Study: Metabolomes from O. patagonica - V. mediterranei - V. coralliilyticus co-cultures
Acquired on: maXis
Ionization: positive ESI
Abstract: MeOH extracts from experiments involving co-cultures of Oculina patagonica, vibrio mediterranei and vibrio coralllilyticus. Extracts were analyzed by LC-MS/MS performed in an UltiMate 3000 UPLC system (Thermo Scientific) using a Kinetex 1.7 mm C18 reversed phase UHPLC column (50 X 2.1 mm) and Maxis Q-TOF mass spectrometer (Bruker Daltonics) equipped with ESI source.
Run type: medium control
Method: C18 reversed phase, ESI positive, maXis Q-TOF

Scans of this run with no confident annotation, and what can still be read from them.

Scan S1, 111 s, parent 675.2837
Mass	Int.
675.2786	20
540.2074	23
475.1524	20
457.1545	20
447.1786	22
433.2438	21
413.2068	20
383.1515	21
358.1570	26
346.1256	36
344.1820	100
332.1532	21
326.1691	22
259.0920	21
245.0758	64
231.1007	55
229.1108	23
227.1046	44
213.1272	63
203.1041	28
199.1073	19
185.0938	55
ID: Ion C27H43N6O14+, likely [M+H]+ of C27H42N6O14; structure open. Class: Polypeptides. This scan alone may not settle the call. Confidence 0.92.
Fragment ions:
- 675.2786 precursor
- 383.1515 C11H23N6O9+
- 344.1820 C15H26N3O6+
- 213.1272 C15H17O+
- 199.1073 C9H15N2O3+
- 185.0938 C8H13N2O3+

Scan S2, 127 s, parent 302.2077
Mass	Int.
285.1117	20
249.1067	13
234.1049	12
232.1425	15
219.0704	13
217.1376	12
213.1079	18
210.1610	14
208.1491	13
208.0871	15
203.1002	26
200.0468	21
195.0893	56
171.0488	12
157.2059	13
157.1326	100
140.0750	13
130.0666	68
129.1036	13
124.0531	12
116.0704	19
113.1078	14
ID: By mass alone: 129.1036 C6H13N2O+, 116.0704 C5H10NO2+, 113.1078 C6H13N2+.

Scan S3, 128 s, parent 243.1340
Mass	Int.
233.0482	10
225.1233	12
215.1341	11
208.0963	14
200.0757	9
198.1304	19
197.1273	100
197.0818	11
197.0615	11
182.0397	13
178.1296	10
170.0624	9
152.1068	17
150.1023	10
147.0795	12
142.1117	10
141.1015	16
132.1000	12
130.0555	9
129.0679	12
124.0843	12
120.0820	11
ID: Ion C11H19N2O4+, likely [M+H]+ of C11H18N2O4; structure open. Class: Carboxylic acids and derivatives. Confidence 0.79.
Candidates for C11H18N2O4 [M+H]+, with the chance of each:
- Pyroglutamylleucine, CC(C)CC(NC(=O)C1CCC(=O)N1)C(=O)O 0.19
- not listed 0.81
Fragment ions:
- 225.1233 C11H17N2O3+
- 208.0963 C11H14NO3+
- 197.1273 C10H17N2O2+
- 197.0818 C10H13O4+
- 152.1068 C9H14NO+
- 147.0795 C10H11O+
- 141.1015 C7H13N2O+
- 120.0820 C8H10N+

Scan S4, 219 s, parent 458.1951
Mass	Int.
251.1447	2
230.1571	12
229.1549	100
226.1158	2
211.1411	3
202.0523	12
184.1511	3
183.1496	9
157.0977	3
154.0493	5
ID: Ion formula probably C20H32N3O7S+. Confidence 0.60.
Fragment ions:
- 229.1549 C11H21N2O3+
- 202.0523 C8H12NO3S+
- 183.1496 C10H19N2O+
- 154.0493 C7H8NO3+

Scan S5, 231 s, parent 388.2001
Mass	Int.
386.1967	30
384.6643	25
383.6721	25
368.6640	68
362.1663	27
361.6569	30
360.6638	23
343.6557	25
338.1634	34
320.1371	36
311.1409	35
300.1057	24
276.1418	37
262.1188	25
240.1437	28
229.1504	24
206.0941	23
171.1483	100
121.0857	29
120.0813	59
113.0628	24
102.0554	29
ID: Precursor loses C5H8 to 320.1371. By mass alone: 121.0857 C5H13O3+, 120.0813 C8H10N+, 102.0554 C4H8NO2+. Commonly read as 120.0813 (phenylalanine immonium), though other structures fit.

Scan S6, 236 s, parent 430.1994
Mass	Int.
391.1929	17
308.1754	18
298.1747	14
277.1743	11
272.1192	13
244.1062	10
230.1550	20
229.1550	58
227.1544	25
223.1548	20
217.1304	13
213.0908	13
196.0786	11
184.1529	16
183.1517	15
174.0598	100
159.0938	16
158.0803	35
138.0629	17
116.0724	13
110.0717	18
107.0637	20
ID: Ranked ion formulas (unconfirmed): C19H32N3O6S+, score 0.09.

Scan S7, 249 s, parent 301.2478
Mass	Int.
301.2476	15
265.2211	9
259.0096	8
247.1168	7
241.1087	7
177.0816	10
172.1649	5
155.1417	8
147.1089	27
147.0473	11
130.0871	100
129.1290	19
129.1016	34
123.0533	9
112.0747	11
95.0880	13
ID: Ranked ion formulas (unconfirmed): C16H33N2O3+, score 0.32.

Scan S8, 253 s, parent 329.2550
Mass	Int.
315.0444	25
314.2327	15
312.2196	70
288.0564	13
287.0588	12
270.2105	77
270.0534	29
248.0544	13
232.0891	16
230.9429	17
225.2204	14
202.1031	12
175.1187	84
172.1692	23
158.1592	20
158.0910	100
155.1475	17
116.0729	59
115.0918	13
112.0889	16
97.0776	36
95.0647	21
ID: Not annotated.

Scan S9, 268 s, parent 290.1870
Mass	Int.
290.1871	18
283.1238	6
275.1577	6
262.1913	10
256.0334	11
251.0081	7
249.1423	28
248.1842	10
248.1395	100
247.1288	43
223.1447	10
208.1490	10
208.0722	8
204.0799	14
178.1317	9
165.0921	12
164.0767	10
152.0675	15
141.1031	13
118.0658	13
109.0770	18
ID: Precursor loses CO to 262.1913, C3H6 to 248.1395. By mass alone: 118.0658 C8H8N+, 109.0770 C6H9N2+.

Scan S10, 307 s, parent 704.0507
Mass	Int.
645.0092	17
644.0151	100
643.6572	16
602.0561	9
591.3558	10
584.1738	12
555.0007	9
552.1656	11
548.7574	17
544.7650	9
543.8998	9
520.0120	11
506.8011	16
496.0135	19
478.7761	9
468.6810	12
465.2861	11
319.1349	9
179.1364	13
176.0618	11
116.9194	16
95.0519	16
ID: Ranked ion formulas (unconfirmed): C18H21F3N3O23+, score 1.00. The first would be C18H20F3N3O23 as [M+H]+. Under C18H21F3N3O23+: assigned ions: 645.0092 C16H16F3N2O22+, 179.1364 C8H17F2N2+.

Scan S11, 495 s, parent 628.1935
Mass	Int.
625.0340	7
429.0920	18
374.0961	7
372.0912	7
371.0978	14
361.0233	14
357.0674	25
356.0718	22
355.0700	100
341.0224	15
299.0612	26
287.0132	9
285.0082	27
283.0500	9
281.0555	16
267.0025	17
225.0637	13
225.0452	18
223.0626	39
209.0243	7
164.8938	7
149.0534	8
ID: Likely siloxane background ion. This scan alone may not settle the call. Confidence 0.93.
